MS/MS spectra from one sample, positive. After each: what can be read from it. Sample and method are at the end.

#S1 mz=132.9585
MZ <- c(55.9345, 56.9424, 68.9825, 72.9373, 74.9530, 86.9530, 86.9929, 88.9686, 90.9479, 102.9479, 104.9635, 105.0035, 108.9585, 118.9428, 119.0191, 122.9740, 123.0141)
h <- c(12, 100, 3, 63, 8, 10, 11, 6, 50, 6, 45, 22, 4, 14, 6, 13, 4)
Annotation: Likely inorganic or metal-containing ion. (p = 0.80). Eluted at 1720 s.

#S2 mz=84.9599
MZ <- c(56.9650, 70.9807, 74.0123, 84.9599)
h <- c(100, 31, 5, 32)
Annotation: Reads as calcium adduct ion (CaCHO2+). This scan alone may not settle the call. (p = 0.92). Eluted at 1721 s.

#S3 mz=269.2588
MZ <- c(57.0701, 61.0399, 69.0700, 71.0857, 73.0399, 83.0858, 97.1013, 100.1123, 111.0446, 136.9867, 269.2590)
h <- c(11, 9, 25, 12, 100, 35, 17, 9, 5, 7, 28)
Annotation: Likely formula C16H32N2O ([M+H]+, ion C16H33N2O+). (p = 0.81). Eluted at 1726 s.
Assigned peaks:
  269.2590 = precursor
  100.1123 = C6H14N+
  97.1013 = C7H13+
  83.0858 = C6H11+
  73.0399 = C2H5N2O+
  71.0857 = C5H11+
  69.0700 = C5H9+
  57.0701 = C4H9+

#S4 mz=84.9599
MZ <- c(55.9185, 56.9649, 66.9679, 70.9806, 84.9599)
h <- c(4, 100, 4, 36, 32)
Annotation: Reads as calcium adduct ion (CaCHO2+). This scan alone may not settle the call. (p = 0.92). Eluted at 1726 s.

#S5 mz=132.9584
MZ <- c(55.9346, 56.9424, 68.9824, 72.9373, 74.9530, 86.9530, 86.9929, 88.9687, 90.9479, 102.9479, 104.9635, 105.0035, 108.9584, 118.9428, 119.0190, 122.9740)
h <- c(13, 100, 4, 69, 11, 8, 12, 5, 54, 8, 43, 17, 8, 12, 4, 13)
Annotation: Likely inorganic or metal-containing ion. (p = 0.80). Eluted at 1727 s.

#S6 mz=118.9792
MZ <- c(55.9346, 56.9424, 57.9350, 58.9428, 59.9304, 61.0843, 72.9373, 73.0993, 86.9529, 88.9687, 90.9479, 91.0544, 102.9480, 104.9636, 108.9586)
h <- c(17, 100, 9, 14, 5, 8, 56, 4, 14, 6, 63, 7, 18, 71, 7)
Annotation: Likely inorganic or metal-containing ion. (p = 0.80). Eluted at 1728 s.

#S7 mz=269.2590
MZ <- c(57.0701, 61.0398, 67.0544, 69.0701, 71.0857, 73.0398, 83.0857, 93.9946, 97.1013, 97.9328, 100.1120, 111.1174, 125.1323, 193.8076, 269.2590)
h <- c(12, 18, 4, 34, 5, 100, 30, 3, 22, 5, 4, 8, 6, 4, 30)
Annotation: Likely formula C16H32N2O ([M+H]+, ion C16H33N2O+). (p = 0.81). Eluted at 1729 s.
Assigned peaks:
  269.2590 = precursor
  125.1323 = C9H17+
  111.1174 = C8H15+
  97.1013 = C7H13+
  83.0857 = C6H11+
  73.0398 = C2H5N2O+
  71.0857 = C5H11+
  69.0701 = C5H9+
  57.0701 = C4H9+

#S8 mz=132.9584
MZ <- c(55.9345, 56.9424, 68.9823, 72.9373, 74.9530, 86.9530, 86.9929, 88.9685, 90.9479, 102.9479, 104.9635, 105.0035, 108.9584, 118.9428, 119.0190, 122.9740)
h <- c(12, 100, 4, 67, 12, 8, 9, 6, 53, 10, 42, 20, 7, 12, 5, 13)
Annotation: Likely inorganic or metal-containing ion. (p = 0.80). Eluted at 1730 s.

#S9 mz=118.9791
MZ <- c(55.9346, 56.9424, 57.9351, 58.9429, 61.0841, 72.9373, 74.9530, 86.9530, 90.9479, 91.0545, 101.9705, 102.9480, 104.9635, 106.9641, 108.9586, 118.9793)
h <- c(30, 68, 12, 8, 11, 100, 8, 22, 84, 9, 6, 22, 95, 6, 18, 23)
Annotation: Likely inorganic or metal-containing ion. (p = 0.80). Eluted at 1730 s.

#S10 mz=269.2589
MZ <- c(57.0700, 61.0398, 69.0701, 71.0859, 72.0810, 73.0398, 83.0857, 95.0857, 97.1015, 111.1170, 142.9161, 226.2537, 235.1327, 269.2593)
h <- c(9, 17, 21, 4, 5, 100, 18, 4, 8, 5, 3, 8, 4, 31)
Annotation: Likely formula C16H32N2O ([M+H]+, ion C16H33N2O+). (p = 0.82). Eluted at 1731 s.
Assigned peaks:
  269.2593 = precursor
  226.2537 = C15H32N+
  111.1170 = C8H15+
  97.1015 = C7H13+
  95.0857 = C7H11+
  83.0857 = C6H11+
  73.0398 = C2H5N2O+
  72.0810 = C4H10N+
  69.0701 = C5H9+
  57.0700 = C4H9+

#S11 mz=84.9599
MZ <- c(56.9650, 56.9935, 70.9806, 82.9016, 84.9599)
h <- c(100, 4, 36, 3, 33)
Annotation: Reads as calcium adduct ion (CaCHO2+). This scan alone may not settle the call. (p = 0.92). Eluted at 1732 s.

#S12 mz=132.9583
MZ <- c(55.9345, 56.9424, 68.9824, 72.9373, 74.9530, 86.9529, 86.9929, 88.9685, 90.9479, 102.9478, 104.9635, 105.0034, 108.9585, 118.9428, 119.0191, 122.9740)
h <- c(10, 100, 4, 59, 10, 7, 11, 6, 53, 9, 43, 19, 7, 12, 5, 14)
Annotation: Likely inorganic or metal-containing ion. (p = 0.80). Eluted at 1733 s.

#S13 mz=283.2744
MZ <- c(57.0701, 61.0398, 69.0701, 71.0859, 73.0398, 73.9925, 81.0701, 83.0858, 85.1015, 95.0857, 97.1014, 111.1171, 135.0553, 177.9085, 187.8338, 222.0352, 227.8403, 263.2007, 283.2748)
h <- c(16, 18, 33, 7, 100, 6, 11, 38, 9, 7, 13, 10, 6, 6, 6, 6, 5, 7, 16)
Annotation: Likely formula C17H34N2O ([M+H]+, ion C17H35N2O+). (p = 0.83). Eluted at 1733 s.
Assigned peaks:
  283.2748 = precursor
  111.1171 = C8H15+
  97.1014 = C7H13+
  95.0857 = C7H11+
  85.1015 = C6H13+
  83.0858 = C6H11+
  81.0701 = C6H9+
  73.0398 = C2H5N2O+
  71.0859 = C5H11+
  69.0701 = C5H9+
  57.0701 = C4H9+
Candidates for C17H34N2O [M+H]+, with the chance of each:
  [(Z)-hexadec-7-enyl]urea, CCCCCCCCC=CCCCCCCNC(N)=O: 0.31
  none of these: 0.69

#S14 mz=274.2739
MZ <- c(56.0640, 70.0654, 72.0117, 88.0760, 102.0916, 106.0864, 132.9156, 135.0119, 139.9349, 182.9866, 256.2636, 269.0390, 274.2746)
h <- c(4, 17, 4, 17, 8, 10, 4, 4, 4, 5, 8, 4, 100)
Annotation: [M+H]+ of C16H35NO2; a weak lead is Lauryldiethanolamine, CCCCCCCCCCCCN(CCO)CCO or something close to it. (p = 0.56). Eluted at 1736 s.
Assigned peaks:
  274.2746 = precursor
  256.2636 = C16H34NO+
  106.0864 = C4H12NO2+
  102.0916 = C5H12NO+
  88.0760 = C4H10NO+
  70.0654 = C4H8N+
Candidates, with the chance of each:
  Palmitic acid, CCCCCCCCCCCCCCCC(=O)O as [M+NH4]+: 0.30
  Lauryldiethanolamine, CCCCCCCCCCCCN(CCO)CCO as [M+H]+: 0.28
  none of these: 0.42

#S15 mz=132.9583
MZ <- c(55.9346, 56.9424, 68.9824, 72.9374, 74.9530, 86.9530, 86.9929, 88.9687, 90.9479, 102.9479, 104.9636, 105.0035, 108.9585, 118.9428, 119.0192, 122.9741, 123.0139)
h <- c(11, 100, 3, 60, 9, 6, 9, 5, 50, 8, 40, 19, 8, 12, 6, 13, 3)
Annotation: Likely inorganic or metal-containing ion. (p = 0.80). Eluted at 1736 s.

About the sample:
Organism or sample type: Mus musculus
MS platform: Orbitrap ID-X
Preparation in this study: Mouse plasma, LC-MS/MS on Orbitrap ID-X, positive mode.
Sample metadata: material: plasma; method: positive mode, Orbitrap ID-X
Project: Snake Metabolomics bothrops Daboia
MassIVE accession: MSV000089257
